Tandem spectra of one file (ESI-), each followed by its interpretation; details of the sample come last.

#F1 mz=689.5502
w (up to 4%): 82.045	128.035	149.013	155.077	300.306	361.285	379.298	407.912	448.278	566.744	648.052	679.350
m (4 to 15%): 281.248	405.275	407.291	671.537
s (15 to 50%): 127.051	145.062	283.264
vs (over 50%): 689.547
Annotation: Best ion formula, uncertain: C41H73N2O6-. Observed at 10.5 min. CE 30.
Peak assignments: m/z 127.051 C5H7N2O2- | m/z 128.035 C5H6NO3- | m/z 145.062 C5H9N2O3- | m/z 281.248 C18H33O2- | m/z 283.264 C18H35O2- | m/z 361.285 C22H37N2O2- | m/z 379.298 C22H39N2O3- | m/z 405.275 C23H37N2O4- | m/z 407.291 C23H39N2O4- | m/z 671.537 C41H71N2O5- (loss of H2O) | m/z 689.547 C41H73N2O6- precursor

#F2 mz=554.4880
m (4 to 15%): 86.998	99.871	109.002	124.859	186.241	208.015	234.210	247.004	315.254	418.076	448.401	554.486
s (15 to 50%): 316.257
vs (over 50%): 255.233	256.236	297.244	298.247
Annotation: Ion formula C34H65O5-; adduct and structure open. What was isolated is the M+1 isotope of that ion. Observed at 10.6 min. CE 30.

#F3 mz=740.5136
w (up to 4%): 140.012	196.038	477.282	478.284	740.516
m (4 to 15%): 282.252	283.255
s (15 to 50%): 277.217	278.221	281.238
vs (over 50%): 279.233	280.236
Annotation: Best ion formula, uncertain: C41H73NO8P-. What was isolated is the M+2 isotope of that ion. Observed at 10.6 min. CE 30.

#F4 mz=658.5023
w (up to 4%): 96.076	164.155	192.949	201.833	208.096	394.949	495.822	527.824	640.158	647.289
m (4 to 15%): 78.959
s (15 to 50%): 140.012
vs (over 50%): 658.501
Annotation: Probably PE-Cer 34:2;O2, C36H71N2O6P, as [M-H]-. What was isolated is the M+1 isotope of that ion. Observed at 10.6 min. CE 30.

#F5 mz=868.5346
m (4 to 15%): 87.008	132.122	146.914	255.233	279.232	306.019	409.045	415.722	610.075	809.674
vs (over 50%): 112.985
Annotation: Best ion formula, uncertain: C46H79NO12P-. This scan alone may not settle the call. Some main peaks are unassigned, so the spectrum may be mixed. Observed at 10.6 min. CE 30.

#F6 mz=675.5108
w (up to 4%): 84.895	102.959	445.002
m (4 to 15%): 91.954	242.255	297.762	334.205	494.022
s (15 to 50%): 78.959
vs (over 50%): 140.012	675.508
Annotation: Ion C36H72N2O7P-, likely [M-H]- of C36H73N2O7P; structure open. This scan alone may not settle the call. Observed at 10.6 min. CE 30.
Peak assignments: m/z 78.959 O3P- | m/z 140.012 C2H7NO4P- | m/z 675.508 C36H72N2O7P- precursor

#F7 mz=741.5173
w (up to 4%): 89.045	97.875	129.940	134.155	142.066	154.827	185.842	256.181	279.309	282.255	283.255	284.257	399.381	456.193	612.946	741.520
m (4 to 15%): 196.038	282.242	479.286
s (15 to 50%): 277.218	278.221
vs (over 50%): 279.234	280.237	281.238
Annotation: Best ion formula, uncertain: C38H75N2NaO8P-. This ion alone may not settle the call. Observed at 10.6 min. CE 30.
Peak assignments: m/z 277.218 C18H29O2- | m/z 279.234 C18H31O2- | m/z 479.286 C20H45N2NaO7P- | m/z 741.520 C38H75N2NaO8P- precursor

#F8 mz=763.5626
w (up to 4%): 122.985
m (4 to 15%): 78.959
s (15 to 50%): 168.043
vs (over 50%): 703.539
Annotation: Ion C40H80N2O9P-, likely [M+HCOO]- of C39H79N2O7P; structure open. Observed at 10.6 min. CE 30.
Peak assignments: m/z 78.959 O3P- | m/z 168.043 C4H11NO4P- | m/z 703.539 C38H76N2O7P- (loss of C2H4O2)

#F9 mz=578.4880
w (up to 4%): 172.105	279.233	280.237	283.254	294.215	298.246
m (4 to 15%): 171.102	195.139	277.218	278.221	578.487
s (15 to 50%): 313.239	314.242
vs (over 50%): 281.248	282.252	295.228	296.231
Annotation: Ion formula C36H65O5-; adduct and structure open. What was isolated is the M+1 isotope of that ion. Observed at 10.5 min. CE 30.

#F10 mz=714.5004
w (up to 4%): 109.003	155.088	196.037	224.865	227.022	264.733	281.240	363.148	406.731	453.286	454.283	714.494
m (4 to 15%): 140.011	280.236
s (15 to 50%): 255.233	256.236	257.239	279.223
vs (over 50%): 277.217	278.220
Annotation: Best ion formula, uncertain: C39H71NO8P-. What was isolated is the M+2 isotope of that ion. Observed at 10.6 min. CE 30.

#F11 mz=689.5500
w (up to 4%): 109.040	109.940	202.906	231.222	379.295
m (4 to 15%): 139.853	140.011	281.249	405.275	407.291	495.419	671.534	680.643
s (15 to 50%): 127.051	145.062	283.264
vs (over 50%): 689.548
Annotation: Best ion formula, uncertain: C41H73N2O6-. Observed at 10.6 min. CE 30.
Peak assignments: m/z 109.040 C5H5N2O- | m/z 127.051 C5H7N2O2- | m/z 140.011 C6H4O4-• | m/z 145.062 C5H9N2O3- | m/z 281.249 C18H33O2- | m/z 283.264 C18H35O2- | m/z 379.295 C22H39N2O3- | m/z 405.275 C23H37N2O4- | m/z 407.291 C23H39N2O4- | m/z 495.419 C34H55O2- (loss of C7H18N2O4) | m/z 671.534 C41H71N2O5- (loss of H2O) | m/z 689.548 C41H73N2O6- precursor

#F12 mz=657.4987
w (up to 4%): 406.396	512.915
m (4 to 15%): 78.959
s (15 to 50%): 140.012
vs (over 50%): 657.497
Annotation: Probably PE-Cer 34:2;O2, C36H71N2O6P, as [M-H]-. Observed at 10.5 min. CE 30.
Peak assignments: m/z 78.959 O3P- | m/z 140.012 C2H7NO4P- | m/z 657.497 C36H70N2O6P- precursor

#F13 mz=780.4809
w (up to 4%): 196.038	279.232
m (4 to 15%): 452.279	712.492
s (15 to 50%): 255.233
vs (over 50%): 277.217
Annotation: Probably PE 34:3, C39H72NO8P, as [M-H+HCOONa]-. This ion alone may not settle the call. Observed at 10.6 min. CE 30.
Peak assignments: m/z 255.233 C16H31O2- | m/z 277.217 C18H29O2-

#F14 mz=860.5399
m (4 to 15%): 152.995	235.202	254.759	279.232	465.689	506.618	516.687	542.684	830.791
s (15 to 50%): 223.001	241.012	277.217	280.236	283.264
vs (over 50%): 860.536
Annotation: Probably PI 36:3, C45H81O13P, as [M-H]-. What was isolated is the M+1 isotope of that ion. Observed at 10.6 min. CE 30.

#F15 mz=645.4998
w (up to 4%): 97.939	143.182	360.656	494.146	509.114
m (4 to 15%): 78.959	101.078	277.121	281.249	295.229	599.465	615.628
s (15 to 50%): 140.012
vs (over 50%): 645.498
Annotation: Ion C35H70N2O6P-, likely [M-H]- of C35H71N2O6P; structure open. Observed at 10.5 min. CE 30.
Peak assignments: m/z 78.959 O3P- | m/z 140.012 C2H7NO4P- | m/z 277.121 C12H22O5P- | m/z 281.249 C18H33O2- | m/z 295.229 C18H31O3- | m/z 645.498 C35H70N2O6P- precursor

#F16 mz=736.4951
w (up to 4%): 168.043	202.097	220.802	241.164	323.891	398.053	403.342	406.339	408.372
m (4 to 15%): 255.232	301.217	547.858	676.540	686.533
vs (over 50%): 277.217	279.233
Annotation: A weak lead: PE 36:5, C41H72NO8P, [M-H]-. Observed at 10.6 min. CE 30.
Peak assignments: m/z 255.232 C16H31O2- | m/z 277.217 C18H29O2- | m/z 279.233 C18H31O2- | m/z 301.217 C20H29O2-

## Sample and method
Sample origin: Helicoverpa armigera
MS platform: Thermo Fusion Tribrid Orbitrap
Preparation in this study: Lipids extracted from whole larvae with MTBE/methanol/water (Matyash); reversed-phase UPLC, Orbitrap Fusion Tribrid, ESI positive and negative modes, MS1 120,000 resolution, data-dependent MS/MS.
Material: whole larvae
Time: early response (0.5-6 h)
Method: negative mode
Treatment: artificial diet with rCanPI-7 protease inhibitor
Medium: artificial diet
Study: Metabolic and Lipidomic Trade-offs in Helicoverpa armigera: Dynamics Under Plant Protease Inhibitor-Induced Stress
